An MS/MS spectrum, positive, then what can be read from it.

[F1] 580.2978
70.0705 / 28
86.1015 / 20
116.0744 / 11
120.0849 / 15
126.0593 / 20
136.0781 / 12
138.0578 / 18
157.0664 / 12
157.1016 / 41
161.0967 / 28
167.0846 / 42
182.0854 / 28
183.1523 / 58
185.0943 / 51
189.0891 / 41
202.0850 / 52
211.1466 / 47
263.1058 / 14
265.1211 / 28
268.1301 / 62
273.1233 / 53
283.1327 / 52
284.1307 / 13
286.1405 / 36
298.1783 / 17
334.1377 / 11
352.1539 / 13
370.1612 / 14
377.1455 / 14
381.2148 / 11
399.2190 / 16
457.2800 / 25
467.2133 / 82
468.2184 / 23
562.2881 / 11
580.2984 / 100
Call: Mass differences fit H2O to 562.2881. Retention 3.1 min.

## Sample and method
Sample origin: Mus musculus
MS platform: impact
Study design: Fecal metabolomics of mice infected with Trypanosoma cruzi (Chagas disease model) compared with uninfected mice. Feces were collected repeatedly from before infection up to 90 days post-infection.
Infection phase: pre
Material: feces
Method: LC-MS C18 positive ESI, maXis Impact
Health: Chagas disease (infected)
Latitude and longitude as deposited: 32.84 N, 117.26 W
Time: day 0 post-infection
Extract: 50% methanol
Treatment: Trypanosoma cruzi infection (CL+Luc)
MassIVE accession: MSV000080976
